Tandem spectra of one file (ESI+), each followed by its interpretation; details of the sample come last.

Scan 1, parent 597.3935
strong (over 33%)	173.1324 [C13H17+]
medium (8 to 33%)	131.0855 [C10H11+]; 255.2101 [C19H27+]; 185.1326 [C14H17+]; 143.0852 [C11H11+]
weak (up to 8%)	129.0700 [C10H9+]; 597.4009 [C40H53O4+ (precursor)]; 257.2258 [C19H29+]; 195.1172; 251.1801; 171.1166; 159.1168; 297.1836; 145.1009
Tentative composition C40H53O4+. Likely class: Prenol lipids. Confidence 0.90. RT 8.3 min.

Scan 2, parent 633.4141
strong (over 33%)	633.4151 [C40H57O6+ (precursor)]; 255.2103 [C19H27+]; 173.1324 [C13H17+]; 187.1117 [C13H15O+]
medium (8 to 33%)	131.0854 [C10H11+]; 315.1951 [C20H27O3+]; 105.0701 [C8H9+]; 133.1010 [C10H13+]; 145.1013 [C11H13+]; 109.1015 [C8H13+]; 185.1326 [C14H17+]; 143.0856 [C11H11+]; 147.1170 [C11H15+]; 81.0705 [C6H9+]
C40H57O6+; most likely C40H56O6 as [M+H]+. No structure assigned. Confidence 0.83. RT 8.4 min.

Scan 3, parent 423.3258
strong (over 33%)	271.2049 [C19H27O+]; 209.1169; 423.3265 [C29H43O2+ (precursor)]; 237.1118; 149.0959 [C10H13O+]
medium (8 to 33%)	121.1012 [C9H13+]; 109.1014 [C8H13+]; 153.1272 [C10H17O+]; 405.3129; 93.0702 [C7H9+]; 175.1117 [C12H15O+]; 81.0703 [C6H9+]; 293.1748; 57.0706 [C4H9+]
Tentative composition C29H43O2+. Confidence 0.83. RT 8.4 min.

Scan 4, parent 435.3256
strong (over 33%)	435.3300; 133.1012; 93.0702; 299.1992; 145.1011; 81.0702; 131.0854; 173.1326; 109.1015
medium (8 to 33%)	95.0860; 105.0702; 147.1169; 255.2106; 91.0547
Small ions: 173.1326 C13H17+, 147.1169 C11H15+, 145.1011 C11H13+, 133.1012 C10H13+, 131.0854 C10H11+, 109.1015 C8H13+, 105.0702 C8H9+, 95.0860 C7H11+, 93.0702 C7H9+, 91.0547 C7H7+, 81.0702 C6H9+. Often a marker: 91.0547 (benzyl or tropylium); isomers are possible. RT 8.5 min.

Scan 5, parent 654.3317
strong (over 33%)	637.3046 [C33H51O8P2+ (loss of NH3)]; 337.0228; 581.2419 [C29H43O8P2+ (loss of C4H11N)]; 83.0496 [C5H7O+]; 147.1166 [C11H15+]; 57.0706 [C4H9+]
medium (8 to 33%)	393.0851 [C15H23O8P2+]; 525.1799 [C25H35O8P2+]; 239.0457 [C4H17O7P2+]; 469.1164 [C21H27O8P2+]; 91.0545 [C7H7+]; 141.0699 [C11H9+]; 159.0802 [C11H11O+]
weak (up to 8%)	105.0700 [C8H9+]
Tentatively CC(C)(C)c1ccc(OP2(=O)OCC3(CO2)COP(=O)(Oc2ccc(C(C)(C)C)cc2C(C)(C)C)OC3)c(C(C)(C)C)c1 (C33H50O8P2, [M+NH4]+). Confidence 0.51. RT 8.2 min.
Structure candidates for C33H50O8P2 [M+NH4]+, most likely first: CC(C)(C)c1ccc(OP2(=O)OCC3(CO2)COP(=O)(Oc2ccc(C(C)(C)C)cc2C(C)(C)C)OC3)c(C(C)(C)C)c1 (0.51) | not listed (0.49)

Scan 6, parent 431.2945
strong (over 33%)	173.1323 [C13H17+]; 131.0854 [C10H11+]
medium (8 to 33%)	133.1011 [C10H13+]; 431.2956 [C30H39O2+ (precursor)]; 185.1322 [C14H17+]; 255.2102 [C19H27+]
weak (up to 8%)	91.0542 [C7H7+]; 143.0857 [C11H11+]; 159.1162; 105.0700; 129.0696; 117.0699; 90.9771; 263.1772
Tentative composition C30H39O2+. Another ion of the same compound would help confirm this. Confidence 0.62. RT 8.4 min.

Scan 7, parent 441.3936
strong (over 33%)	441.3926 [C27H53O4+ (precursor)]; 69.0705 [C5H9+]; 57.0707 [C4H9+]; 55.0550 [C4H7+]
medium (8 to 33%)	83.0860 [C6H11+]; 97.1016 [C7H13+]; 109.1014 [C8H13+]; 71.0862 [C5H11+]; 81.0705 [C6H9+]; 95.0858 [C7H11+]; 67.0548 [C5H7+]; 85.1015 [C6H13+]; 423.3803; 57.0342 [C3H5O+]
Tentatively the lipid MG 24:1 (C27H52O4, [M+H]+). Confidence 0.59. RT 8.5 min.

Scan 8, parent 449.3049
strong (over 33%)	187.1116 [C13H15O+]; 133.1013 [C10H13+]; 107.0857 [C8H11+]; 213.1268 [C15H17O+]
medium (8 to 33%)	93.0701 [C7H9+]; 173.1326 [C13H17+]; 403.2993 [C29H39O+ (loss of CH2O2)]; 269.1896 [C19H25O+]; 135.1168 [C10H15+]; 81.0703 [C6H9+]; 105.0700 [C8H9+]; 95.0857 [C7H11+]; 79.0547 [C6H7+]; 131.0854 [C10H11+]
Composition C30H41O3+; not identified further. This scan alone may not settle the call. Confidence 0.96. RT 8.2 min.

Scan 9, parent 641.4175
strong (over 33%)	341.2078 [C20H30NaO3+]; 325.2116; 339.2505 [C18H36NaO4+]
medium (8 to 33%)	337.1739; 339.1902; 105.0697 [C8H9+]; 323.1961; 321.1797; 357.2021; 81.0701 [C6H9+]; 341.1754 [C21H25O4+]; 121.1007 [C9H13+]; 343.2206
weak (up to 8%)	95.0859 [C7H11+]
Tentative composition C40H58NaO5+. Another ion of the same compound would help confirm this. Confidence 0.72. RT 8.8 min.

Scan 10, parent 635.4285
strong (over 33%)	635.4302 [C38H60NaO6+ (precursor)]
medium (8 to 33%)	337.1774 [C20H26NaO3+]; 173.1322 [C13H17+]; 187.1117 [C13H15O+]; 131.0856 [C10H11+]; 317.2092 [C18H30NaO3+]; 315.1946; 333.2037 [C18H30NaO4+]; 81.0705 [C6H9+]; 95.0858 [C7H11+]; 201.1269 [C14H17O+]; 321.1834 [C20H26NaO2+]; 105.0701 [C8H9+]
weak (up to 8%)	109.1011 [C8H13+]
Tentative composition C38H60NaO6+. Confidence 0.53. RT 8.6 min.
Structure candidates for C38H60O6 [M+Na]+, most likely first: CC=C(C)C(=O)OC1C(OC(C)=O)C(C)(C)CC2C3=CCC4C5(C)CCC(C)C(C)(C)C5CCC4(C)C3(C)CC(O)C21CO (0.14) | not listed (0.86)

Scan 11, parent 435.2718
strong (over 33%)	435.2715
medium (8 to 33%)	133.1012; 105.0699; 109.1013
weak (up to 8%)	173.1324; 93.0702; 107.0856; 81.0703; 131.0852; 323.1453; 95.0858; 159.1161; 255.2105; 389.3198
Small ions: 173.1324 C13H17+, 133.1012 C10H13+, 131.0852 C10H11+, 109.1013 C8H13+, 107.0856 C8H11+, 105.0699 C8H9+, 95.0858 C7H11+, 93.0702 C7H9+, 81.0703 C6H9+. RT 8.4 min.

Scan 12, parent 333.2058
strong (over 33%)	333.2053 [C20H29O4+ (precursor)]; 315.1954 [C20H27O3+ (loss of H2O)]; 269.1903 [C19H25O+ (loss of CH2O2 + H2O)]
medium (8 to 33%)	287.1996; 109.1014 [C8H13+]; 105.0703 [C8H9+]; 93.0703 [C7H9+]; 107.0859 [C8H11+]; 81.0705 [C6H9+]; 185.1329 [C14H17+]; 165.0907 [C10H13O2+]
weak (up to 8%)	95.0861 [C7H11+]; 143.0863 [C11H11+]; 231.1383 [C15H19O2+]
C20H29O4+; most likely C20H28O4 as [M+H]+. No structure assigned. Confidence 0.89. RT 8.3 min.

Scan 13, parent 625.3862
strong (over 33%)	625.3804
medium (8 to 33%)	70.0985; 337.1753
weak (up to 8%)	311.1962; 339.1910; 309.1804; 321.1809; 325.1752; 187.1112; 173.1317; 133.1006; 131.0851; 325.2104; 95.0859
Small ions: 133.1006 C10H13+, 131.0851 C10H11+, 95.0859 C7H11+. RT 8.7 min.

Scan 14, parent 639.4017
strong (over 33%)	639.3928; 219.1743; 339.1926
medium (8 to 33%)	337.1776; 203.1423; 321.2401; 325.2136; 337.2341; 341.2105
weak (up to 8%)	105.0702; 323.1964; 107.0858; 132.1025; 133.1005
Small ions: 132.1025 C6H14NO2+, 107.0858 C8H11+, 105.0702 C8H9+. RT 8.6 min.

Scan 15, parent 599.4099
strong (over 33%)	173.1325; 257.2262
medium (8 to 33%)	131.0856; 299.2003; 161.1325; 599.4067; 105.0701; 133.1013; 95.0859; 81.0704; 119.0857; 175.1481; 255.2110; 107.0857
Candidate ion formulas, none certain: C40H55O4+ (score 0.79, explains 100%). The first would be C40H54O4 as [M+H]+. If C40H55O4+: main product ions: 299.2003 C20H27O2+, 257.2262 C19H29+, 255.2110 C19H27+, 175.1481 C13H19+, 173.1325 C13H17+, 161.1325 C12H17+, 133.1013 C10H13+, 131.0856 C10H11+, 119.0857 C9H11+, 107.0857 C8H11+, 105.0701 C8H9+, 95.0859 C7H11+, 81.0704 C6H9+. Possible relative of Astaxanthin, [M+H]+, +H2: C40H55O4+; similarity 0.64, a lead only. RT 8.8 min.

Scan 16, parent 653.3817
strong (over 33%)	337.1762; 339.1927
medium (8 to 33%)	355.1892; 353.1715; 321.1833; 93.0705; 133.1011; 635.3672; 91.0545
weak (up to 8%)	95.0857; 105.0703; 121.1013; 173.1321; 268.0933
Small ions: 173.1321 C13H17+, 133.1011 C10H13+, 121.1013 C9H13+, 105.0703 C8H9+, 95.0857 C7H11+, 93.0705 C7H9+, 91.0545 C7H7+. RT 8.7 min.

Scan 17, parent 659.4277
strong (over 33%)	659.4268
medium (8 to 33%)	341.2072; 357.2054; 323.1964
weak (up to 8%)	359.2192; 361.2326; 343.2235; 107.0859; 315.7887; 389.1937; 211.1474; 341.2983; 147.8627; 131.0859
Tentative composition C40H60NaO6+. RT 8.7 min.

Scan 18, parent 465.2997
strong (over 33%)	187.1116 [C13H15O+]; 315.1950 [C20H27O3+]
medium (8 to 33%)	81.0704 [C6H9+]; 107.0857 [C8H11+]; 133.1012 [C10H13+]; 151.1119 [C10H15O+]; 93.0702 [C7H9+]
weak (up to 8%)	131.0853 [C10H11+]; 147.0802 [C10H11O+]; 105.0700 [C8H9+]; 67.0547 [C5H7+]; 117.0699 [C9H9+]; 213.1280 [C15H17O+]; 145.0641 [C10H9O+]
Tentative composition C30H41O4+. Confidence 0.59. RT 8.3 min.

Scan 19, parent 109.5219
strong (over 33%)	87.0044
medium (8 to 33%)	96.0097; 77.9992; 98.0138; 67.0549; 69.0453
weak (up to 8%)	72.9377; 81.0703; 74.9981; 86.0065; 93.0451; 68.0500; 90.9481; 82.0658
Unassigned. RT 8.2 min.

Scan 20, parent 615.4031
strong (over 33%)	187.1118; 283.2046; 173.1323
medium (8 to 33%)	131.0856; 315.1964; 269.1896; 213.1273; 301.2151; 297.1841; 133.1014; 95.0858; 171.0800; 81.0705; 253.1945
Small ions: 173.1323 C13H17+, 133.1014 C10H13+, 131.0856 C10H11+, 95.0858 C7H11+, 81.0705 C6H9+. RT 8.8 min.

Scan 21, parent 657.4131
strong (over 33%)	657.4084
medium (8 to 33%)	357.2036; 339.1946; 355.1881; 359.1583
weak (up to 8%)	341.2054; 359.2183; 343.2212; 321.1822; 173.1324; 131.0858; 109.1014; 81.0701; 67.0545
Small ions: 173.1324 C13H17+, 131.0858 C10H11+, 109.1014 C8H13+, 81.0701 C6H9+, 67.0545 C5H7+. RT 8.8 min.

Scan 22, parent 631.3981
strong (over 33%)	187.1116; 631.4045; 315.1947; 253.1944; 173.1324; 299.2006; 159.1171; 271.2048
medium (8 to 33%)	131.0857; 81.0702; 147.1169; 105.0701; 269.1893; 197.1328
Candidate ion formulas, none certain: C40H55O6+ (score 0.51, explains 96%); C33H60O9P+ (score 0.15, explains 100%). The first would be C40H54O6 as [M+H]+. If C40H55O6+: peaks explained: 315.1947 C20H27O3+, 299.2006 C20H27O2+, 271.2048 C19H27O+, 269.1893 C19H25O+, 253.1944 C19H25+, 197.1328 C15H17+, 187.1116 C13H15O+, 173.1324 C13H17+, 159.1171 C12H15+, 147.1169 C11H15+, 131.0857 C10H11+, 105.0701 C8H9+, 81.0702 C6H9+. RT 8.8 min.

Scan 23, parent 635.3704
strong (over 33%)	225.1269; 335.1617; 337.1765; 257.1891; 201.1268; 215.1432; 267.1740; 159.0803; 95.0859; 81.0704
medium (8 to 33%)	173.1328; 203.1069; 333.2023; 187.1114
Small ions: 173.1328 C13H17+, 95.0859 C7H11+, 81.0704 C6H9+. RT 8.7 min.

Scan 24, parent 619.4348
strong (over 33%)	619.4338 [C40H59O5+ (precursor)]; 173.1324 [C13H17+]; 257.2260 [C19H29+]
medium (8 to 33%)	133.1011 [C10H13+]; 253.1949 [C19H25+]; 255.2106 [C19H27+]; 81.0704 [C6H9+]; 131.0855 [C10H11+]; 175.1484 [C13H19+]; 95.0861 [C7H11+]; 105.0702 [C8H9+]; 161.1329 [C12H17+]; 109.1016 [C8H13+]; 299.2005 [C20H27O2+]
Tentative composition C40H59O5+. Confidence 0.74. RT 8.8 min.

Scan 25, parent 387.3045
strong (over 33%)	133.1012 [C10H13+]; 387.3047 [C29H39+ (precursor)]
medium (8 to 33%)	105.0701 [C8H9+]; 147.1168 [C11H15+]; 173.1323 [C13H17+]; 131.0856 [C10H11+]; 155.0852 [C12H11+]; 253.1945 [C19H25+]
weak (up to 8%)	211.1474; 185.1324 [C14H17+]; 91.0546 [C7H7+]; 145.1010 [C11H13+]; 119.0857 [C9H11+]; 143.0856 [C11H11+]
Tentative composition C29H39+. Confidence 0.63. RT 8.7 min.

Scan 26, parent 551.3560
strong (over 33%)	551.3556 [C29H52NaO8+ (precursor)]
medium (8 to 33%)	185.0810 [C9H13O4+]; 139.0753 [C8H11O2+]; 167.0700 [C9H11O3+]; 95.0859 [C7H11+]
weak (up to 8%)	121.0648 [C8H9O+]; 491.3366; 57.0706 [C4H9+]; 71.0861 [C5H11+]; 67.0548 [C5H7+]; 439.2283; 93.0703 [C7H9+]; 81.0706 [C6H9+]; 123.0807 [C8H11O+]
C29H52NaO8+; most likely C29H52O8 as [M+Na]+. No structure assigned. Confidence 0.86. RT 8.9 min.

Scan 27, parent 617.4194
strong (over 33%)	173.1324 [C13H17+]
medium (8 to 33%)	131.0854 [C10H11+]; 255.2102 [C19H27+]; 253.1945 [C19H25+]; 185.1324 [C14H17+]; 617.4137 [C40H57O5+ (precursor)]
weak (up to 8%)	133.1013 [C10H13+]; 317.2096; 299.1995; 159.1164 [C12H15+]; 211.1472; 143.0852 [C11H11+]; 271.2052 [C19H27O+]; 155.0854 [C12H11+]
Tentative composition C40H57O5+. Confidence 0.50. RT 8.4 min.

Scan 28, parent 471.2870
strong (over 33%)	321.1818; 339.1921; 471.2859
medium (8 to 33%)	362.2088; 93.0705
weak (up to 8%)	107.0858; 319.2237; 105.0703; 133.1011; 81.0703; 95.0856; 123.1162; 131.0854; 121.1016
Small ions: 107.0858 C8H11+, 93.0705 C7H9+. RT 8.3 min.

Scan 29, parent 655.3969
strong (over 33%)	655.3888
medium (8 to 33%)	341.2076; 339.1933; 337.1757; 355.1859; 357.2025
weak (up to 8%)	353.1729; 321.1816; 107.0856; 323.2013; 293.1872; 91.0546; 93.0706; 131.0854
Small ions: 131.0854 C10H11+, 107.0856 C8H11+, 93.0706 C7H9+, 91.0546 C7H7+. RT 8.6 min.

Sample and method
Instrument: Q Exactive Plus
This injection: method: C18 reverse phase, positive mode, Q Exactive Plus; state: OK; extract: methanol/dichloromethane/ethyl acetate/acetonitrile 1:1:1:1; setting: city: Norman; material: backyard soil
Dataset: Universtiy of Oklahoma USA soils 2019
